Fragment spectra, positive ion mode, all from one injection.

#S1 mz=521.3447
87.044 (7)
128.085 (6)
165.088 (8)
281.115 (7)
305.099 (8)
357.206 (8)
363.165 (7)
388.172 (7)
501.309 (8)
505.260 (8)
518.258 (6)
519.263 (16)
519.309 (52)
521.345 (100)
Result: Tentative composition C30H49O7+. This scan alone may not settle the call. Retention 4.4 min.

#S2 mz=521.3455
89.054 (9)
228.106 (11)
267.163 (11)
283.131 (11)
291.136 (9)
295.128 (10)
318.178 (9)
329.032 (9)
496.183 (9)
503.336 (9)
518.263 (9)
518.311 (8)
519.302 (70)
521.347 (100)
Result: Tentative composition C30H49O7+. This scan alone may not settle the call. Retention 4.3 min.

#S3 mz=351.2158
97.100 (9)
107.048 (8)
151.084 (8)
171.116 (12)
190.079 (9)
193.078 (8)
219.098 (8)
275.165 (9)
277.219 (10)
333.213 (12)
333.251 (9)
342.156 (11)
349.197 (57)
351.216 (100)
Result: Tentative composition C20H31O5+. Retention 4.3 min.

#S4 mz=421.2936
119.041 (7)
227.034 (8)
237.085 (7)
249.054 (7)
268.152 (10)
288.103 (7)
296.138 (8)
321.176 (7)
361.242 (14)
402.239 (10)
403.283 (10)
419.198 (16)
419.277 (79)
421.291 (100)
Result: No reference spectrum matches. Ranked ion formulas (unconfirmed): C25H41O5+ (score 0.41, explains 28%). Mass differences fit H2O to 403.283. Retention 4.3 min.

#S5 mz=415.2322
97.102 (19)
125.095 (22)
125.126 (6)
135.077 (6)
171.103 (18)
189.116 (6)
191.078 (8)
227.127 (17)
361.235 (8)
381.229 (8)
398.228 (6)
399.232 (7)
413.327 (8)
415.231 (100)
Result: Tentative composition C21H35O8+. This scan alone may not settle the call. Retention 4.2 min.

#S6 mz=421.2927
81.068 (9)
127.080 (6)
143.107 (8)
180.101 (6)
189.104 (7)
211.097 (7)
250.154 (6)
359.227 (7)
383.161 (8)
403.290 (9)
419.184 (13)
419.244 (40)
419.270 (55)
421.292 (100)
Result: Tentative composition C25H41O5+. This scan alone may not settle the call. Retention 4.4 min.

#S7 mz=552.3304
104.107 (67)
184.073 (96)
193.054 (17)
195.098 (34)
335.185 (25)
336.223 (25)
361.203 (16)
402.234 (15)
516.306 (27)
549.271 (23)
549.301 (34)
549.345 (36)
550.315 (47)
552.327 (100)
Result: Tentative composition C26H51NO9P+. Retention 4.2 min.

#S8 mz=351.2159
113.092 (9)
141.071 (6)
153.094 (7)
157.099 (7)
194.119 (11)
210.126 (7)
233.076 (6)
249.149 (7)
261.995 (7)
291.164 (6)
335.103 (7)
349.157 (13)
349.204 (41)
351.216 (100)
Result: Tentative composition C20H31O5+. Retention 4.2 min.
